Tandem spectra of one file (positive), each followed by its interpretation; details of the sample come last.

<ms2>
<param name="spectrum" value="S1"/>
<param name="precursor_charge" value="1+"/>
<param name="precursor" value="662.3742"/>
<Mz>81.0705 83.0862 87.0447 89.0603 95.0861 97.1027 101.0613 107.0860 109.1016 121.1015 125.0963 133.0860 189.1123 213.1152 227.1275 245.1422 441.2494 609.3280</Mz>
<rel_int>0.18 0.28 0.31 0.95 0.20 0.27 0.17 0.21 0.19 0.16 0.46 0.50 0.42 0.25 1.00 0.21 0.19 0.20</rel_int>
<ann>"C6H9+" "C6H11+" "C4H7O2+" "C4H9O2+" "C7H11+" "" "" "C8H11+" "C8H13+" "C9H13+" "C8H13O+" "" "C9H17O4+" "C14H15NO+•" "C12H19O4+" "C15H19NO2+•" "C23H37O8+" "C32H49O11+"</ann>
</ms2>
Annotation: Ion formula probably C32H56NO13+. A better scan would help confirm this. (p = 0.77). It comes off at 4.8 min.

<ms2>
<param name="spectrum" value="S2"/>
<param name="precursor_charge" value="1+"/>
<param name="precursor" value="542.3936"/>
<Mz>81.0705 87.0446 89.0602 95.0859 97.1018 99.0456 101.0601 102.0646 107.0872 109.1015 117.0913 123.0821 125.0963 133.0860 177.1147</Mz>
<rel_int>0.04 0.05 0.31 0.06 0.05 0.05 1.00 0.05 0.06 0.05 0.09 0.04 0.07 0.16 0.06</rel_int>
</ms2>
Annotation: Small ions: 125.0963 C8H13O+, 117.0913 C6H13O2+, 101.0601 C5H9O2+, 95.0859 C7H11+, 89.0602 C4H9O2+, 87.0446 C4H7O2+. No formula scored well. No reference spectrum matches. It comes off at 4.8 min.

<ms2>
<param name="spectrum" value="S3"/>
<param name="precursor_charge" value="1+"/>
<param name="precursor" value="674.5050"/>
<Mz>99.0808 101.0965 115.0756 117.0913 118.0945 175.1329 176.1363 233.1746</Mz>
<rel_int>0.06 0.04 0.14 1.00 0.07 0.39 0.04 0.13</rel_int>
<ann>"C6H11O+" "C6H13O+" "C6H11O2+" "C6H13O2+" "" "C9H19O3+" "" "C12H25O4+"</ann>
</ms2>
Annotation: [M+NH4]+ of C33H68O12, probably PPG (11), CC(O)COC(C)COC(C)COC(C)COC(C)COC(C)COC(C)COC(C)COC(C)COC(C)COC(C)CO. (p = 0.71). It comes off at 4.8 min.
Possible structures for C33H68O12 [M+NH4]+ (probability): PPG (11), CC(O)COC(C)COC(C)COC(C)COC(C)COC(C)COC(C)COC(C)COC(C)COC(C)COC(C)CO (71%); something else (29%)

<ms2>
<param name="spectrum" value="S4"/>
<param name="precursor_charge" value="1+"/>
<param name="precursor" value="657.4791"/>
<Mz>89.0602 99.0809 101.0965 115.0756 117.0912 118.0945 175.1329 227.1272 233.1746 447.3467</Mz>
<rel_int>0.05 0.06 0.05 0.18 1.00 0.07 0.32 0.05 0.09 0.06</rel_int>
<ann>"C4H9O2+ from *COC(C)CO" "C6H11O+" "C6H13O+" "C6H11O2+" "C6H13O2+" "" "C9H19O3+" "" "C12H25O4+" ""</ann>
</ms2>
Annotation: [M+H]+ of C33H68O12, probably PPG (11), CC(O)COC(C)COC(C)COC(C)COC(C)COC(C)COC(C)COC(C)COC(C)COC(C)COC(C)CO. Likely class: Organooxygen compounds. A better scan would help confirm this. (p = 0.80). It comes off at 4.8 min.
Possible structures for C33H68O12 [M+H]+ (probability): PPG (11), CC(O)COC(C)COC(C)COC(C)COC(C)COC(C)COC(C)COC(C)COC(C)COC(C)COC(C)CO (80%); something else (20%)

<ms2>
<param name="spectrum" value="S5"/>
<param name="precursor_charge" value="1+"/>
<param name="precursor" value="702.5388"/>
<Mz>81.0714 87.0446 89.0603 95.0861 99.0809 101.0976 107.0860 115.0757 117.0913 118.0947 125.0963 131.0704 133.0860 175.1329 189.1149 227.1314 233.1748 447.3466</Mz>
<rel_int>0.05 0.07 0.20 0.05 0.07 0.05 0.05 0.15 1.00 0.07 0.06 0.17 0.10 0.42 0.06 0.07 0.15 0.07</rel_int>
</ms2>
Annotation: Small ions: 131.0704 C6H11O3+, 125.0963 C8H13O+, 117.0913 C6H13O2+, 115.0757 C6H11O2+, 107.0860 C8H11+, 99.0809 C6H11O+, 95.0861 C7H11+, 89.0603 C4H9O2+, 87.0446 C4H7O2+. No formula scored well. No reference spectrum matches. It comes off at 4.8 min.

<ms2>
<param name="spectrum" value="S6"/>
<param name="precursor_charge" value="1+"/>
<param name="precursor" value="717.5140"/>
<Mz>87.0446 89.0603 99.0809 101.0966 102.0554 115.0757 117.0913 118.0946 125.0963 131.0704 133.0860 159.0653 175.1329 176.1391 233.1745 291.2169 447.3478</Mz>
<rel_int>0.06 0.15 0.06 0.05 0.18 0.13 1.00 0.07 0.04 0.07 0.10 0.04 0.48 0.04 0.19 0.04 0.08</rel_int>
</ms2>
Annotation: Small ions: 131.0704 C6H11O3+, 117.0913 C6H13O2+, 115.0757 C6H11O2+, 102.0554 C4H8NO2+, 99.0809 C6H11O+, 89.0603 C4H9O2+, 87.0446 C4H7O2+. No formula scored well. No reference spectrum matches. It comes off at 4.8 min.

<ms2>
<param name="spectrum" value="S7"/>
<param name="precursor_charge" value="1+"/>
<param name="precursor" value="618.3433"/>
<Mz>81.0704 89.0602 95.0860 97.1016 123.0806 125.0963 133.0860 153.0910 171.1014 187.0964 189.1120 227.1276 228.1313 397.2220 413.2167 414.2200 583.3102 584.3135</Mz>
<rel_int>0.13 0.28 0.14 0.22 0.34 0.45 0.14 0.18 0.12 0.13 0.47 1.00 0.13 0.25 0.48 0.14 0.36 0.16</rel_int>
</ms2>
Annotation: Small ions: 125.0963 C8H13O+, 123.0806 C8H11O+, 97.1016 C7H13+, 95.0860 C7H11+, 89.0602 C4H9O2+, 81.0704 C6H9+. No formula scored well. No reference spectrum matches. It comes off at 4.8 min.

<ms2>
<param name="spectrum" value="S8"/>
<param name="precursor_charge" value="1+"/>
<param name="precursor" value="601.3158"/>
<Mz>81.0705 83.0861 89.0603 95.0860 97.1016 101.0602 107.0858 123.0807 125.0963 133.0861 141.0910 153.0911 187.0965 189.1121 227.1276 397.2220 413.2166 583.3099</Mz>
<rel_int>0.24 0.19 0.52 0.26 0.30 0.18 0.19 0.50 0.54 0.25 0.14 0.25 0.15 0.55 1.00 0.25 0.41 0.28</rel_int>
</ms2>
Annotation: Small ions: 125.0963 C8H13O+, 123.0807 C8H11O+, 107.0858 C8H11+, 101.0602 C5H9O2+, 97.1016 C7H13+, 95.0860 C7H11+, 89.0603 C4H9O2+, 83.0861 C6H11+, 81.0705 C6H9+. No formula scored well. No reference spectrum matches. It comes off at 4.8 min.

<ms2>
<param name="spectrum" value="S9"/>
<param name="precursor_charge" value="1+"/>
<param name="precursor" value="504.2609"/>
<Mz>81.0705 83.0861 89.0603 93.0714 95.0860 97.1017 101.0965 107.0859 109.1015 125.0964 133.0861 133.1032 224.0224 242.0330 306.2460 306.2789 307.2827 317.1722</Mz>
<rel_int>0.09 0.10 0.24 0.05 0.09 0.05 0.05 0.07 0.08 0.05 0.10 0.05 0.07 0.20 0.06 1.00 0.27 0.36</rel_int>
<ann>"C6H9+" "C6H11+" "C4H9O2+" "" "C7H11+" "C7H13+" "C6H13O+" "C8H11+" "C8H13+" "C8H13O+" "" "" "C6H10NO6S+" "C6H12NO7S+" "C16H36NO2S+" "C20H36NO+" "" ""</ann>
</ms2>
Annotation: Ion formula probably C24H42NO8S+. (p = 0.56). It comes off at 4.8 min.
Possible structures (probability): CCCCCCCCCCCCCC=CC=CC(=O)NCCOC(=O)CC(C(=O)O)S(=O)(=O)O as [M+H]+ (20%); CCCCCCC(O)CC=CCCCCCCCC(=O)NCCOC(=O)C(CC(=O)O)S(=O)(=O)O as [M+H-H2O]+ (3%); something else (77%)

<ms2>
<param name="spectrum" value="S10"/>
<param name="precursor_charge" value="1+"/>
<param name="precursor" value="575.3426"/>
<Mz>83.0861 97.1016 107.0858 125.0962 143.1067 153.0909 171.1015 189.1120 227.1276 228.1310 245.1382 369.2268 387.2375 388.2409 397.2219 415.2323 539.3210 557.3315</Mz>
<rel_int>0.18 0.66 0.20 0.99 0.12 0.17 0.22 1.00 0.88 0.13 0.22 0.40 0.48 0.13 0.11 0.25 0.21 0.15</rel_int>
<ann>"C6H11+" "C7H13+" "C8H11+" "C8H13O+" "C8H15O2+" "C9H13O2+" "C9H15O3+" "C9H17O4+" "C12H19O4+" "" "C12H21O5+" "C20H33O6+" "C20H35O7+" "" "C21H33O7+" "C21H35O8+" "C29H47O9+" "C29H49O10+"</ann>
</ms2>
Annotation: Ion formula probably C29H51O11+. It comes off at 4.8 min.

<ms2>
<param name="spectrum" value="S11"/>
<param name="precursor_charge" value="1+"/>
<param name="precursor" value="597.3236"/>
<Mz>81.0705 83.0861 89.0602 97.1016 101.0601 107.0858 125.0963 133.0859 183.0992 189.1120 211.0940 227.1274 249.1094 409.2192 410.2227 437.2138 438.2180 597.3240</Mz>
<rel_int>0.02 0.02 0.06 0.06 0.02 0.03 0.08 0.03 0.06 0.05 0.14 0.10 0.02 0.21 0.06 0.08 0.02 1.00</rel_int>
<ann>"C6H9+" "C6H11+" "C4H9O2+" "C7H13+" "C5H9O2+" "C8H11+" "C8H13O+" "" "C8H16NaO3+" "C9H17O4+" "C9H16NaO4+" "C12H19O4+" "C12H18NaO4+" "C20H34NaO7+" "" "C21H34NaO8+" "" "precursor"</ann>
</ms2>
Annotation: Ion formula probably C29H50NaO11+. It comes off at 4.8 min.

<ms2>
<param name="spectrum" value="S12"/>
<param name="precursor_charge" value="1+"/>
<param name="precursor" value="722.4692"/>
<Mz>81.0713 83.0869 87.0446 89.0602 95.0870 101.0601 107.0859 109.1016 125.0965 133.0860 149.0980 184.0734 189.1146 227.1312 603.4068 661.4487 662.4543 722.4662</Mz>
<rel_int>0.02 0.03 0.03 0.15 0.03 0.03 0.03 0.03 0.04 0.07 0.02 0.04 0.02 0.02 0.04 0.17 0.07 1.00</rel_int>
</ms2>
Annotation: Small ions: 125.0965 C8H13O+, 109.1016 C8H13+, 107.0859 C8H11+, 101.0601 C5H9O2+, 89.0602 C4H9O2+, 87.0446 C4H7O2+. No formula scored well. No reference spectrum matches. It comes off at 4.8 min.

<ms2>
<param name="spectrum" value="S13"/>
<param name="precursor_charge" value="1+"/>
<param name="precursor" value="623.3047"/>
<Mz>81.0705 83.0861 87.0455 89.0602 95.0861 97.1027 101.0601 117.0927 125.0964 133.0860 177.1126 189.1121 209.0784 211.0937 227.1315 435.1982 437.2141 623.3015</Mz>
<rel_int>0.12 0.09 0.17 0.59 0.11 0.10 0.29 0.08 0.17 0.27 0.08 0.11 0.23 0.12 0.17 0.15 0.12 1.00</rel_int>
<ann>"C6H9+" "C6H11+" "" "C4H9O2+" "C7H11+" "" "C5H9O2+" "" "C8H13O+" "" "C8H17O4+" "C9H17O4+" "C9H14NaO4+" "C9H16NaO4+" "" "C21H32NaO8+" "C21H34NaO8+" "precursor"</ann>
</ms2>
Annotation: C30H48NaO12+; most likely C30H48O12 as [M+Na]+. No structure assigned. This ion alone may not settle the call. (p = 0.74). It comes off at 4.8 min.

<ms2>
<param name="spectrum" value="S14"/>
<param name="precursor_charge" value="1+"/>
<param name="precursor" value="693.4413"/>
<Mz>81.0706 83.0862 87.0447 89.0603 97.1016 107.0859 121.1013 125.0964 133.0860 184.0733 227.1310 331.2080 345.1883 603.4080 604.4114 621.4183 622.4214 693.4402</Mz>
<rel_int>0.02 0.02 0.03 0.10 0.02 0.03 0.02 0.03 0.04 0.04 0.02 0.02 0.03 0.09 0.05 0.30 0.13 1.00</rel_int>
<ann>"C6H9+" "C6H11+" "C4H7O2+" "C4H9O2+" "C7H13+" "C8H11+" "C9H13+" "C8H13O+" "" "C9H12O4+•" "" "" "C15H30NaO7+" "C30H60NaO10+" "" "C30H62NaO11+" "" "precursor"</ann>
</ms2>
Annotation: C33H66NaO13+; most likely C33H66O13 as [M+Na]+. No structure assigned. This ion alone may not settle the call. (p = 0.80). It comes off at 4.8 min.

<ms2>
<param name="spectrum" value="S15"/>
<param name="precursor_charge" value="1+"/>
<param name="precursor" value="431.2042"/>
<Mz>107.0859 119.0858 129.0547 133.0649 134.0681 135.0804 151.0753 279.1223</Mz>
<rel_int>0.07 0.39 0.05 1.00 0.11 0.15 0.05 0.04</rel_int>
<ann>"C8H11+" "C9H11+" "C6H9O3+" "C9H9O+" "" "C9H11O+" "C9H11O2+" "C15H19O5+"</ann>
</ms2>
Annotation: Ion formula probably C24H31O7+. (p = 0.58). It comes off at 4.8 min.

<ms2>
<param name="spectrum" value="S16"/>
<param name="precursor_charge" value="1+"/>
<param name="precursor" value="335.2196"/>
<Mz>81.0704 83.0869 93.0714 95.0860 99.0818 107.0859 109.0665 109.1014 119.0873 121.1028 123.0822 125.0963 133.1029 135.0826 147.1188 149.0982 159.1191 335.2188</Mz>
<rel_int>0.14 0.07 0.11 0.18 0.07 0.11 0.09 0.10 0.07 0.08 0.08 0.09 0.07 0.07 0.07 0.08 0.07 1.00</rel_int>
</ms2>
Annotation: Ion formula probably C18H32NaO4+. A better scan would help confirm this. It comes off at 4.8 min.

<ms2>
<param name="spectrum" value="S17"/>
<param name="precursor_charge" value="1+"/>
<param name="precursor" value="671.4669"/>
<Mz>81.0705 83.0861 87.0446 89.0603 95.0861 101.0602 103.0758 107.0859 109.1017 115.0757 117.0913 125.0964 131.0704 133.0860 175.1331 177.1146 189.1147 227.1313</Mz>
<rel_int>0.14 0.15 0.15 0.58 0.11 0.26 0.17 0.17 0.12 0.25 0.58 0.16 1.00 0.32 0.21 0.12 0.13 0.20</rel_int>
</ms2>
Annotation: Small ions: 131.0704 C6H11O3+, 125.0964 C8H13O+, 117.0913 C6H13O2+, 115.0757 C6H11O2+, 109.1017 C8H13+, 107.0859 C8H11+, 103.0758 C5H11O2+, 101.0602 C5H9O2+, 95.0861 C7H11+, 89.0603 C4H9O2+, 87.0446 C4H7O2+, 83.0861 C6H11+, 81.0705 C6H9+. No formula scored well. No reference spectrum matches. It comes off at 4.9 min.

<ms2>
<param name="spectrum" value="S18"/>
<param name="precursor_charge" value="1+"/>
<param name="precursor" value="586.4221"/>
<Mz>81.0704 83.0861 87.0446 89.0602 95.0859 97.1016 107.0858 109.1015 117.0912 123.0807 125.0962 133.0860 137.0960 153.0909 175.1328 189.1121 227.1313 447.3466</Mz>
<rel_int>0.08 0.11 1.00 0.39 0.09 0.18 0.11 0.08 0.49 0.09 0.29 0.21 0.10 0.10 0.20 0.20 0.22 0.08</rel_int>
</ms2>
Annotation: Small ions: 125.0962 C8H13O+, 123.0807 C8H11O+, 117.0912 C6H13O2+, 109.1015 C8H13+, 107.0858 C8H11+, 97.1016 C7H13+, 95.0859 C7H11+, 89.0602 C4H9O2+, 87.0446 C4H7O2+, 83.0861 C6H11+, 81.0704 C6H9+. No formula scored well. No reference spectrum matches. It comes off at 4.9 min.

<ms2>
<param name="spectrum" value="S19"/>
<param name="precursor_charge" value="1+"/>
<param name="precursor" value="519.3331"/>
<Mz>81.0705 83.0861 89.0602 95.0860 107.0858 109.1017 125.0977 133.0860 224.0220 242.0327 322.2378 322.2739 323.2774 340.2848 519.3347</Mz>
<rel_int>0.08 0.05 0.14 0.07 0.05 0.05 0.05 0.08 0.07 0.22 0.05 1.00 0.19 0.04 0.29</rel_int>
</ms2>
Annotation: Ion formula probably C30H47O7+. A better scan would help confirm this. It comes off at 4.9 min.

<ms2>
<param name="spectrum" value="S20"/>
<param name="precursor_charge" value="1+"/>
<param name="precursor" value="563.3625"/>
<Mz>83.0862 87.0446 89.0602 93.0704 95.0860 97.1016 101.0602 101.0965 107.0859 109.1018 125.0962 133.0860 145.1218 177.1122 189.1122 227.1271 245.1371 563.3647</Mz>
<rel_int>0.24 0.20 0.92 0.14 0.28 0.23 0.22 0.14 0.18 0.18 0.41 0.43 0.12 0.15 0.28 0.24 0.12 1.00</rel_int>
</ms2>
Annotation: Small ions: 125.0962 C8H13O+, 109.1018 C8H13+, 107.0859 C8H11+, 101.0965 C6H13O+, 101.0602 C5H9O2+, 97.1016 C7H13+, 95.0860 C7H11+, 93.0704 C7H9+, 89.0602 C4H9O2+, 87.0446 C4H7O2+, 83.0862 C6H11+. No formula scored well. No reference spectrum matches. It comes off at 4.9 min.

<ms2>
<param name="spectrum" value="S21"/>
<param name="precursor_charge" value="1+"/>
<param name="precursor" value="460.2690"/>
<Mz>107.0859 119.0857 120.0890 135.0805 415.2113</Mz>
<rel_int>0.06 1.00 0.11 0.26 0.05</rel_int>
<ann>"C8H11+" "C9H11+" "" "C9H11O+" "C24H31O6+"</ann>
</ms2>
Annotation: Ion formula probably C26H38NO6+. A better scan would help confirm this. (p = 0.86). It comes off at 4.9 min.

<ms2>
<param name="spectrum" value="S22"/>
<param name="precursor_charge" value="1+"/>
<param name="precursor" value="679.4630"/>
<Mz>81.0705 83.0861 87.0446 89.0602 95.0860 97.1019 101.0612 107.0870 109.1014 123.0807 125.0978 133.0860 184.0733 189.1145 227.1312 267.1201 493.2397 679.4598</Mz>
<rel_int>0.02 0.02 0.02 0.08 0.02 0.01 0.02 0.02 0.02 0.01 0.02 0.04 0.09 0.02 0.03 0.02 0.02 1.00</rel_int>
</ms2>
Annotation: Small ions: 123.0807 C8H11O+, 109.1014 C8H13+, 97.1019 C7H13+, 95.0860 C7H11+, 89.0602 C4H9O2+, 87.0446 C4H7O2+, 83.0861 C6H11+, 81.0705 C6H9+. No formula scored well. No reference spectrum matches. It comes off at 4.9 min.

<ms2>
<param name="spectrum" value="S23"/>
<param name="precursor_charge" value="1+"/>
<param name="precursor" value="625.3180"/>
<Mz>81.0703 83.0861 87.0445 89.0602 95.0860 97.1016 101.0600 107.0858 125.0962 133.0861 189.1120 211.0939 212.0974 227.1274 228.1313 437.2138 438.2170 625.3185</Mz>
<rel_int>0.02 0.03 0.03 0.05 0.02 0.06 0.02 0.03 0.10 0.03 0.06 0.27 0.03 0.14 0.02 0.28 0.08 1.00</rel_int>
<ann>"C6H9+" "C6H11+" "C4H7O2+" "C4H9O2+" "C7H11+" "C7H13+" "C5H9O2+" "C8H11+" "C8H13O+" "" "C9H17O4+" "C9H16NaO4+" "" "C12H19O4+" "" "C21H34NaO8+" "" "precursor"</ann>
</ms2>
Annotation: Ion formula probably C30H50NaO12+. It comes off at 4.9 min.

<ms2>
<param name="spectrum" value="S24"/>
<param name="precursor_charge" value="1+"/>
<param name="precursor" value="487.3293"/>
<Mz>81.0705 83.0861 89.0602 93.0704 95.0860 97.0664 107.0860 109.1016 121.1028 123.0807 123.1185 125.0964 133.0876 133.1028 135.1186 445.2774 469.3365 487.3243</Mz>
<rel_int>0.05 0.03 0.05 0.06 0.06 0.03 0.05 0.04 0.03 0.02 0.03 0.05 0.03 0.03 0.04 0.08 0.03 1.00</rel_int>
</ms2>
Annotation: Small ions: 125.0964 C8H13O+, 123.0807 C8H11O+, 109.1016 C8H13+, 107.0860 C8H11+, 95.0860 C7H11+, 93.0704 C7H9+, 89.0602 C4H9O2+, 83.0861 C6H11+, 81.0705 C6H9+. No formula scored well. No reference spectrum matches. It comes off at 4.9 min.

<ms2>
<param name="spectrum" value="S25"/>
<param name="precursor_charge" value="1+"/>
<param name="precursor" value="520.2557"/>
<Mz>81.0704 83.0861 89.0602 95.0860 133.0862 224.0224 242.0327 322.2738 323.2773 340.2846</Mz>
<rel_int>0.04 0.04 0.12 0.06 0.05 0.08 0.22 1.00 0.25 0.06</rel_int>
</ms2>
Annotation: Small ions: 95.0860 C7H11+, 89.0602 C4H9O2+. No formula scored well. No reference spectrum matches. It comes off at 4.9 min.

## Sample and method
Listed for the study as a whole: Homo sapiens, environmental samples
Acquired on: Orbitrap (Q-Exactive)
Study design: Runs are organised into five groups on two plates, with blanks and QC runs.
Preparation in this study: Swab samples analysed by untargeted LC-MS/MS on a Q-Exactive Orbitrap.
Material: swab
Accession: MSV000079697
